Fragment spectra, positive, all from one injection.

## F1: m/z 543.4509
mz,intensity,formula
143.016,100,C6H7O2S+
115.021,89,C5H7OS+
89.007,49,C3H5OS+
144.020,15,
73.029,14,C3H5O2+
Annotation: [M+H]+ of C32H62O4S; a weak lead is dodecyl 3-(3-oxo-3-tetradecoxypropyl)sulfanylpropanoate, CCCCCCCCCCCCCCOC(=O)CCSCCC(=O)OCCCCCCCCCCCC or something close to it. Class: Carboxylic acids and derivatives. This scan alone may not settle the call. Confidence 0.64. RT 6.8 min.
Candidates for C32H62O4S [M+H]+, with the chance of each: dodecyl 3-(3-oxo-3-tetradecoxypropyl)sulfanylpropanoate, CCCCCCCCCCCCCCOC(=O)CCSCCC(=O)OCCCCCCCCCCCC: 0.64; none of these: 0.36

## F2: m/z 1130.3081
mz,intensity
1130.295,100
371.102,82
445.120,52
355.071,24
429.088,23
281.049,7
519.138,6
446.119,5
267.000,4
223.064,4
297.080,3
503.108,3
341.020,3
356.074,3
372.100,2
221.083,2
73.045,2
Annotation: Reads as siloxane background ion. Confidence 0.95. RT 7.0 min.

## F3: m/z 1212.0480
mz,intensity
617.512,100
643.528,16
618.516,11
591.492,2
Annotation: Tentative composition C74H140NaO10+. This scan alone may not settle the call. Much of the strong signal is not assigned to this ion. RT 7.0 min.

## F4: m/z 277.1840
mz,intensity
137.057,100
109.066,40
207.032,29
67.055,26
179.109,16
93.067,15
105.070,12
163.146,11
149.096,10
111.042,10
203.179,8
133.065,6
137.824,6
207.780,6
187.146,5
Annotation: Tentative composition C17H25O3+. This scan alone may not settle the call. Much of the strong signal is not assigned to this ion. RT 7.0 min.

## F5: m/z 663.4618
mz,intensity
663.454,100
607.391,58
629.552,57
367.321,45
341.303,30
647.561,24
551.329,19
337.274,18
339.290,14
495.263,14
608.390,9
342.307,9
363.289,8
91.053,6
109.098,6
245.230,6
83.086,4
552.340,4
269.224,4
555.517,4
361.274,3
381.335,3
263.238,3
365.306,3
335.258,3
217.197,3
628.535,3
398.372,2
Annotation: Tentative composition C42H64O4P+. This scan alone may not settle the call. RT 7.1 min.

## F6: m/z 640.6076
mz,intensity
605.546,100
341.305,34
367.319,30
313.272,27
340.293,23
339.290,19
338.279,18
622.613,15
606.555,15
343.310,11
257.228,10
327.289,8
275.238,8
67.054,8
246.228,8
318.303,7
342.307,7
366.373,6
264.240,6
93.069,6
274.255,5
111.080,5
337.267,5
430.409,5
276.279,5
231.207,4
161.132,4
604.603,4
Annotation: Fragments with one fitting formula: 93.069 C7H9+, 67.054 C5H7+. No confident formula. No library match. RT 7.1 min.

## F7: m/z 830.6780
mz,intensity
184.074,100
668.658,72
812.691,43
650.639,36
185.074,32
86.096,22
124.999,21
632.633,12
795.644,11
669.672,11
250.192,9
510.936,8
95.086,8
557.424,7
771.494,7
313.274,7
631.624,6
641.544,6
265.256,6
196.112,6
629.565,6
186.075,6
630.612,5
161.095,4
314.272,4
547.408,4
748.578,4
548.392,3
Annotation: Fragments with one fitting formula: 95.086 C7H11+, 86.096 C5H12N+. No confident formula. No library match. RT 7.1 min.

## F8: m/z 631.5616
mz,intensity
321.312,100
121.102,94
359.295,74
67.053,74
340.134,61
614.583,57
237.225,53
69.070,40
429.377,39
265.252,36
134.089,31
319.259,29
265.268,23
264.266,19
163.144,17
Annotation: Fragments with one fitting formula: 121.102 C9H13+, 69.070 C5H9+. No confident formula. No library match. RT 7.1 min.

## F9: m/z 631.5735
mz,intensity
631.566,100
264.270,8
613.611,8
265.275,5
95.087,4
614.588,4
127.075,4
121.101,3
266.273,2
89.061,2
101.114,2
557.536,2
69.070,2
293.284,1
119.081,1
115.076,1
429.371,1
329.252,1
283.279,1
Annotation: Fragments with one fitting formula: 121.101 C9H13+, 115.076 C6H11O2+, 69.070 C5H9+. No confident formula. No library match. RT 7.2 min.

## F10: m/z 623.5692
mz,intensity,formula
605.607,100,
605.554,99,C39H73O4+ (H2O lost)
623.561,81,precursor
339.290,59,C21H39O3+
313.274,52,C19H37O3+
341.306,46,C21H41O3+
367.322,38,C23H43O3+
264.267,22,
67.055,22,C5H7+
237.239,21,
81.071,21,C6H9+
265.270,18,
314.276,16,
606.550,16,
395.354,16,C25H47O3+
284.263,15,
109.101,14,C8H13+
248.250,12,
285.245,11,
252.271,10,
341.340,10,C22H45O2+
426.335,10,
606.606,9,
606.227,9,
277.180,8,C17H25O3+
587.597,7,
157.101,6,C12H13+
337.274,5,C21H37O3+
Annotation: Tentative composition C39H75O5+. Class: Glycerolipids. Confidence 0.63. RT 7.2 min.

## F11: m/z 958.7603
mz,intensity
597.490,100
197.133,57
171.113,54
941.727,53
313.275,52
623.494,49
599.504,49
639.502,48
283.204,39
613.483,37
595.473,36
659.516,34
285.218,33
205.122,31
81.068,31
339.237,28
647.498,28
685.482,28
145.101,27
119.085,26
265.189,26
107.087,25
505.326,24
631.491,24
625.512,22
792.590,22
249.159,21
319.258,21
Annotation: Neutral losses: NH3 to 941.727. Fragments with one fitting formula: 145.101 C11H13+, 119.085 C9H11+. No confident formula. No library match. RT 7.2 min.

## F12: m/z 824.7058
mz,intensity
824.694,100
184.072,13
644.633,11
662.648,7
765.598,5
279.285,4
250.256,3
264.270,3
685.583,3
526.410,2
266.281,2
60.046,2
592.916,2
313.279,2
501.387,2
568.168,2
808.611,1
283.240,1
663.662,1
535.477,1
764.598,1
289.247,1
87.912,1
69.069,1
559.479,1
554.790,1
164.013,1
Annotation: Neutral losses: C6H10O5 to 662.648, C6H12O6 to 644.633. Fragments with one fitting formula: 69.069 C5H9+. No confident formula. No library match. RT 7.2 min.

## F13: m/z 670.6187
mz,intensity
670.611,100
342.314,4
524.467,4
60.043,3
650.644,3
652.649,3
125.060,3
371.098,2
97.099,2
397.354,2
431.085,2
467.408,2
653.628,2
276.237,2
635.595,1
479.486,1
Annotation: Composition C42H81NNaO3+; not identified further. Another ion of the same compound would help confirm this. RT 7.3 min.

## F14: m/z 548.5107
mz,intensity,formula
419.353,100,C27H47O3+ (C8H19N lost)
107.049,91,C7H7O+
149.058,43,C9H9O2+
167.070,43,C9H11O3+
475.415,25,C31H55O3+ (C4H11N lost)
420.356,17,
476.413,16,
205.121,16,C13H17O2+
197.132,8,C15H17+
175.108,6,
203.141,6,
144.097,6,
418.177,6,
141.163,5,C10H21+
532.125,3,
489.058,3,
476.484,3,
298.346,3,
Annotation: Likely Irganox 1076, CCCCCCCCCCCCCCCCCCOC(=O)CCc1cc(C(C)(C)C)c(O)c(C(C)(C)C)c1 or a close isomer (C35H62O3, [M+NH4]+). Class: Fatty Acyls. Confidence 0.71. RT 7.3 min.
Candidates for C35H62O3 [M+NH4]+, with the chance of each: Irganox 1076, CCCCCCCCCCCCCCCCCCOC(=O)CCc1cc(C(C)(C)C)c(O)c(C(C)(C)C)c1: 0.71; octadecyl 3-(2,3-ditert-butyl-4-hydroxyphenyl)propanoate, CCCCCCCCCCCCCCCCCCOC(=O)CCc1ccc(O)c(C(C)(C)C)c1C(C)(C)C: 0.05; none of these: 0.24

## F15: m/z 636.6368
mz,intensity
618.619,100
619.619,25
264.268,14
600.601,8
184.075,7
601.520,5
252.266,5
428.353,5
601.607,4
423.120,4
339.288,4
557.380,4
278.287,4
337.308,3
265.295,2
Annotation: Neutral losses: H2O to 618.619. Ranked ion formulas (unconfirmed): C41H82NO3+ 0.54. The first would be C41H81NO3 as [M+H]+. If C41H82NO3+: peaks explained: 618.619 C41H80NO2+, 339.288 C21H39O3+, 264.268 C18H34N+. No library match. RT 7.3 min.

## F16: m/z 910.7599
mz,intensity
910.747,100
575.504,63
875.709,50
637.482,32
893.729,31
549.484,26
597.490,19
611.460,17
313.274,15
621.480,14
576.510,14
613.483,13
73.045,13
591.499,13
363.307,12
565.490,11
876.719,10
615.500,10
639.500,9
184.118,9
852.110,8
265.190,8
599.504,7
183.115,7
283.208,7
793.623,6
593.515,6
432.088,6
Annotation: Neutral losses: NH3 to 893.729. No confident formula. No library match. RT 7.3 min.

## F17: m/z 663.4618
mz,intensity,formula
551.330,100,C34H48O4P+ (C8H16 lost)
495.266,69,C30H40O4P+ (C12H24 lost)
607.393,63,C38H56O4P+ (C4H8 lost)
663.457,21,precursor
496.268,17,
608.397,17,
439.199,13,
383.142,12,C22H24O4P+
552.330,8,
327.254,7,
298.310,6,
439.246,5,
189.165,5,C14H21+ (*c1ccc(C(C)(C)C)cc1C(C)(C)C)
279.211,5,C21H27+
264.261,4,
265.272,4,
325.154,4,
645.626,3,
633.276,3,
353.286,2,
Annotation: [M+H]+ of C42H63O4P, probably Tris(2,4-di-tert-butylphenyl)phosphate, CC(C)(C)c1ccc(OP(=O)(Oc2ccc(C(C)(C)C)cc2C(C)(C)C)Oc2ccc(C(C)(C)C)cc2C(C)(C)C)c(C(C)(C)C)c1. Class: Organic phosphoric acids and derivatives. Confidence 0.81. RT 7.3 min.
Candidates for C42H63O4P [M+H]+, with the chance of each: Tris(2,4-di-tert-butylphenyl)phosphate, CC(C)(C)c1ccc(OP(=O)(Oc2ccc(C(C)(C)C)cc2C(C)(C)C)Oc2ccc(C(C)(C)C)cc2C(C)(C)C)c(C(C)(C)C)c1: 0.81; none of these: 0.19

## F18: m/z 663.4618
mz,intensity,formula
663.455,100,precursor
607.392,59,C38H56O4P+ (C4H8 lost)
551.331,22,C34H48O4P+ (C8H16 lost)
495.263,11,C30H40O4P+ (C12H24 lost)
645.635,7,
149.131,6,
439.204,5,C26H32O4P+
608.399,5,
295.225,5,
149.094,3,
101.059,3,
646.652,3,
105.068,3,
552.335,2,
640.273,2,
400.399,1,
Annotation: Likely Tris(2,4-di-tert-butylphenyl)phosphate, CC(C)(C)c1ccc(OP(=O)(Oc2ccc(C(C)(C)C)cc2C(C)(C)C)Oc2ccc(C(C)(C)C)cc2C(C)(C)C)c(C(C)(C)C)c1 or a close isomer (C42H63O4P, [M+H]+). Confidence 0.74. RT 7.3 min.
Candidates for C42H63O4P [M+H]+, with the chance of each: Tris(2,4-di-tert-butylphenyl)phosphate, CC(C)(C)c1ccc(OP(=O)(Oc2ccc(C(C)(C)C)cc2C(C)(C)C)Oc2ccc(C(C)(C)C)cc2C(C)(C)C)c(C(C)(C)C)c1: 0.37; none of these: 0.63

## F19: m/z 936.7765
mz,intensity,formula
575.504,100,C37H67O4+
663.496,80,C43H67O5+
919.741,72,C59H99O7+ (NH3 lost)
639.500,49,C41H67O5+
601.518,39,C39H69O4+
591.500,33,
901.729,29,C59H97O6+ (H2O + NH3 lost)
536.429,25,C32H58NO5+
681.497,23,C42H67NO6+•
599.501,22,C39H67O4+
265.195,20,C20H25+
623.504,20,C41H67O4+
573.493,18,
637.481,17,C41H65O5+
211.149,16,C16H19+
339.288,16,C21H39O3+
487.374,14,
337.279,13,
638.485,13,
587.512,12,
878.706,10,
649.518,10,C43H69O4+
519.140,9,
595.472,9,C39H63O4+
617.516,9,
920.732,9,C58H98NO7+ (CH4 lost)
311.236,9,C22H31O+
645.493,8,
Annotation: Tentative composition C59H102NO7+. Confidence 0.71. RT 7.4 min.

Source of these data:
Mass spectrometer: 6560 Q-TOF LC/MS
Study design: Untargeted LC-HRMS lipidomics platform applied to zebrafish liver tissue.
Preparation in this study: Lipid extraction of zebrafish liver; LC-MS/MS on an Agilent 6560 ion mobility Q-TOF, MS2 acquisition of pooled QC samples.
Run type: pooled QC
Study: Lipidomics of zebrafish liver tissues
